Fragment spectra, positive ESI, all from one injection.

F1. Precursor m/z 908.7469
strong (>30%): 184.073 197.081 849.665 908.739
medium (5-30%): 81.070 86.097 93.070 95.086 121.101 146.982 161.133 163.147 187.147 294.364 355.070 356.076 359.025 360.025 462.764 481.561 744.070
By mass alone: 161.133 C12H17+, 121.101 C9H13+, 95.086 C7H11+, 93.070 C7H9+, 86.097 C5H12N+, 81.070 C6H9+. tR 16.0 min. Energy setting: 25.

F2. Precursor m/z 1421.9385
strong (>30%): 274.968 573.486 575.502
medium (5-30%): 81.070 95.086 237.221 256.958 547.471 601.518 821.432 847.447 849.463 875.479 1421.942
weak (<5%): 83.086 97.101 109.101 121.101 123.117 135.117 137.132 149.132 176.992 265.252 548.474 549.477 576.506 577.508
Best ion formula, uncertain: C77H140NaO17P2+. Another ion of the same compound would help confirm this. Some main peaks are unassigned, so the spectrum may be mixed. tR 16.0 min. Energy setting: 25.

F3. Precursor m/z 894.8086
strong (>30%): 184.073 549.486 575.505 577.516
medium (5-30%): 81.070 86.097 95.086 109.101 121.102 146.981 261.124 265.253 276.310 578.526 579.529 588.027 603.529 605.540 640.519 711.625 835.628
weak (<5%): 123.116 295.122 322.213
By mass alone: 121.102 C9H13+, 109.101 C8H13+, 95.086 C7H11+, 86.097 C5H12N+, 81.070 C6H9+. tR 16.0 min. Energy setting: 25.

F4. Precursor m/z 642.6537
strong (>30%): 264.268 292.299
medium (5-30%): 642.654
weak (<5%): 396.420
A weak lead: Cer 44:1;O2, C44H87NO3, [M+H-2H2O]+. Another ion of the same compound would help confirm this. tR 16.0 min. Energy setting: 25.
Assigned peaks: 264.268 C18H34N+; 642.654 precursor

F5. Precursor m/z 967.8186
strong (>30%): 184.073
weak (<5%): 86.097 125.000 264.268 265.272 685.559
Best ion formula, uncertain: C57H112N2O7P+. tR 16.0 min. Energy setting: 25.
Assigned peaks: 86.097 C5H12N+; 184.073 C5H15NO4P+

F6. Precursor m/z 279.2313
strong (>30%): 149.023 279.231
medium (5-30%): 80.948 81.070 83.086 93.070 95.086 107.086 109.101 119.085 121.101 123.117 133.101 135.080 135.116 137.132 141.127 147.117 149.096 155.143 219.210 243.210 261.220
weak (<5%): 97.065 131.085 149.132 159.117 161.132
The ion is C18H31O2+. tR 16.1 min. Energy setting: 25.

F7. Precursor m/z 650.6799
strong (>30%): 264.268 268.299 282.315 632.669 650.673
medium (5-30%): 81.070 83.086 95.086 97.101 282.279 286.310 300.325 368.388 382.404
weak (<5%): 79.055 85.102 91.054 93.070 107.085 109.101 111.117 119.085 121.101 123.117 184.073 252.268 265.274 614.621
Likely formula C43H87NO2 ([M+H]+, ion C43H88NO2+). tR 16.1 min. Energy setting: 25.

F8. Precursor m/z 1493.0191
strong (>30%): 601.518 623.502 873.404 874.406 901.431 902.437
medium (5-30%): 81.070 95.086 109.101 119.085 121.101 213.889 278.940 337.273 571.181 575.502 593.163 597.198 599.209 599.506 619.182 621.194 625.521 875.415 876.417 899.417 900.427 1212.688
Best ion formula, uncertain: C81H149NNaO17P2+. Another ion of the same compound would help confirm this. Some main peaks are unassigned, so the spectrum may be mixed. tR 16.1 min. Energy setting: 25.

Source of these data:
Organism: Homo sapiens
Mass spectrometer: ABI Sciex 6600 TripleTOF
Study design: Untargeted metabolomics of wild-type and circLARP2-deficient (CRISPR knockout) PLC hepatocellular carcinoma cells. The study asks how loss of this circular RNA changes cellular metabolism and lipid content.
Material: Cultured cells
Strain: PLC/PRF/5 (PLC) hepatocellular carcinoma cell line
Genotype: circLARP2 knockout
Sample: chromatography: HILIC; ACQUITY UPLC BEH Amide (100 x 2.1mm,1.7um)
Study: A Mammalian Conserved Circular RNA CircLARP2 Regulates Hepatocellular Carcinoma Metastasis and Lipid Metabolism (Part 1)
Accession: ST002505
